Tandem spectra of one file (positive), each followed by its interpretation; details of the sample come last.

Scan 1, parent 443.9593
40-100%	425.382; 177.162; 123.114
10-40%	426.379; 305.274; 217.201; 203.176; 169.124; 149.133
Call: By mass alone: 169.124 C10H17O2+, 149.133 C11H17+. No confident formula. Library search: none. Retention time: 295 s.

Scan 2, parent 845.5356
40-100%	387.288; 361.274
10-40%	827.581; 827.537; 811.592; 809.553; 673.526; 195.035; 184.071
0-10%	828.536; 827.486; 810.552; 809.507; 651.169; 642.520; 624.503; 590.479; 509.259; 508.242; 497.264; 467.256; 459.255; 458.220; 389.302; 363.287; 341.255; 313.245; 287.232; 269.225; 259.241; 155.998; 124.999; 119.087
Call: Best ion formula, uncertain: C48H78O10P+. Retention time: 301 s.
Peak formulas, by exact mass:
809.507: C48H74O8P+ (loss of 2 H2O)
497.264: C26H42O7P+
387.288: C25H39O3+
361.274: C23H37O3+
269.225: C20H29+
259.241: C19H31+

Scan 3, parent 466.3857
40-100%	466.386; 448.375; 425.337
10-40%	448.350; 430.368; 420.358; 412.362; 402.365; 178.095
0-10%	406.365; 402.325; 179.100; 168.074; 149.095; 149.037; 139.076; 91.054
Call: Mass differences fit H2O to 448.375, 2 H2O to 430.368. No confident formula. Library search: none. Retention time: 300 s.

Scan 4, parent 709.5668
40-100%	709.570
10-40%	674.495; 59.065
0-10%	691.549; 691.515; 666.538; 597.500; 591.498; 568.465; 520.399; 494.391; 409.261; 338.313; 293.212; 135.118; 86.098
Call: By mass alone: 135.118 C10H15+, 86.098 C5H12N+. No confident formula. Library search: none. Retention time: 310 s.

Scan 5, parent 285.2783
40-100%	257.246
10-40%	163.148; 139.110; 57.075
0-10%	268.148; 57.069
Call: Mass differences fit C2H4 to 257.246. By mass alone: 57.069 C4H9+. Formula candidates: C18H37O2+ (score 0.41, explains 47%). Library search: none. Retention time: 309 s.

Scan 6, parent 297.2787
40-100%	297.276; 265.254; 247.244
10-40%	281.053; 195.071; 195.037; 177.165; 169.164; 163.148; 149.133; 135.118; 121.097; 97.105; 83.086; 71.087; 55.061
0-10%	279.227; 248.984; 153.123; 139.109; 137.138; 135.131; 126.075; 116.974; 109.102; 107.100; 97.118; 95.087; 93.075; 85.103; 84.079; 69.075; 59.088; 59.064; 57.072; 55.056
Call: Mass differences fit CH4O to 265.254. By mass alone: 109.102 C8H13+, 95.087 C7H11+, 83.086 C6H11+. No confident formula. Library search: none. Retention time: 289 s.

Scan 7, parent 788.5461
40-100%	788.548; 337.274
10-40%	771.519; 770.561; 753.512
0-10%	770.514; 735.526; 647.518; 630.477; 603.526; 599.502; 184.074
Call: Likely formula C42H75O10P ([M+NH4]+, ion C42H79NO10P+). Likely class: Glycerophospholipids. This scan alone may not settle the call. Confidence 0.83. Retention time: 286 s.
Peak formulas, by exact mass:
788.548: C42H79NO10P+ (precursor)
771.519: C42H76O10P+ (loss of NH3)
753.512: C42H74O9P+ (loss of H2O + NH3)
647.518: C40H72O4P+
599.502: C39H67O4+
337.274: C21H37O3+
184.074: C5H15NO4P+

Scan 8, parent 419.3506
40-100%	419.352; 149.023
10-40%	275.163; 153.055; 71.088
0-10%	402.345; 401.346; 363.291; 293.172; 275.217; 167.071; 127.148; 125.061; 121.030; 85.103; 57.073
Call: Best ion formula, uncertain: C27H47O3+. May be an in-source fragment. Retention time: 297 s.

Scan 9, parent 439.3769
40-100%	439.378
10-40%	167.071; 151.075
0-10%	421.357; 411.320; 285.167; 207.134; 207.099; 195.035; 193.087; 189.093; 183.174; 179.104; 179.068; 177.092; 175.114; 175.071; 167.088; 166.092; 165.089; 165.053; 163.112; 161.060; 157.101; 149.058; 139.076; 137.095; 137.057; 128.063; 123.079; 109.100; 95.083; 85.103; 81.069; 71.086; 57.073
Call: By mass alone: 157.101 C12H13+, 71.086 C5H11+. No confident formula. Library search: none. Retention time: 325 s.

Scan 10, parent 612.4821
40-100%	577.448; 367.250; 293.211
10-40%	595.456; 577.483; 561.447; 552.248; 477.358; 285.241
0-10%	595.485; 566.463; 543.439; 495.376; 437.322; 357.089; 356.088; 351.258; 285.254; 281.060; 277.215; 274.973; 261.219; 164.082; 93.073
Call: Mass differences fit NH3 to 595.456, H2O + NH3 to 577.448. No confident formula. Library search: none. Retention time: 268 s.

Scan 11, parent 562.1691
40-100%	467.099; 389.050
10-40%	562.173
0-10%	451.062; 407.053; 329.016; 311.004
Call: Formula candidates: C28H29NNaO10+ (score 0.16, explains 96%). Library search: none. Retention time: 282 s.

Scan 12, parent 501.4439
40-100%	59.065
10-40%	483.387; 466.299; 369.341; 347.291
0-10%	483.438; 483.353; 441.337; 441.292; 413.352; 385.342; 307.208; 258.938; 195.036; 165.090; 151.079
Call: Best ion formula, uncertain: C32H57N2O2+. This ion alone may not settle the call. Retention time: 290 s.

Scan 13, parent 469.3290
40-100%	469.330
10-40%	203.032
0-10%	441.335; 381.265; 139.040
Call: Best ion formula, uncertain: C28H46NaO4+. Likely class: Prenol lipids. Confidence 0.84. Retention time: 279 s.
Peak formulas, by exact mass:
469.330: C28H46NaO4+ (precursor)
441.335: C27H46NaO3+ (loss of CO)
203.032: C9H8NaO4+
139.040: C7H7O3+

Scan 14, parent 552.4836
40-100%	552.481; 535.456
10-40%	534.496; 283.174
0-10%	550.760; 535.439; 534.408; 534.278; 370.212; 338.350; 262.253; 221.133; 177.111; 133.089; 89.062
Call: Likely formula C30H62O7 ([M+NH4]+, ion C30H66NO7+). Confidence 0.87. Retention time: 265 s.
Peak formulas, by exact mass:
552.481: C30H66NO7+ (precursor)
535.456: C30H63O7+ (loss of NH3)
283.174: C12H27O7+
262.253: C18H32N+
Structure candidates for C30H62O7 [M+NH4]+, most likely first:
CCCCCCCCCCCCCCCCCCOCCOCCOCCOCCOCCOCCO: 0.49
not listed: 0.51

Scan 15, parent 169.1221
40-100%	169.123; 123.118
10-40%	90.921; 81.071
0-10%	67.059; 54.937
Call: Best ion formula, uncertain: C10H17O2+. May be an in-source fragment. Retention time: 294 s.

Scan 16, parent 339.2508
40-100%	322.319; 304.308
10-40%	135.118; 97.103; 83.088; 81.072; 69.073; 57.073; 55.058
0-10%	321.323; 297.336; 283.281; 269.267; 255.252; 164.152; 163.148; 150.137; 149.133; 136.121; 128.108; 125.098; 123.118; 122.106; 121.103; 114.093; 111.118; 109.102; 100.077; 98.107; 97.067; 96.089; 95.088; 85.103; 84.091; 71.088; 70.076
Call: By mass alone: 135.118 C10H15+, 128.108 C7H14NO+, 111.118 C8H15+. No confident formula. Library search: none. Retention time: 269 s.

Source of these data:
Species: Rattus norvegicus
Sample: material: mammary gland fat pad; method: QTOF positive mode
Project: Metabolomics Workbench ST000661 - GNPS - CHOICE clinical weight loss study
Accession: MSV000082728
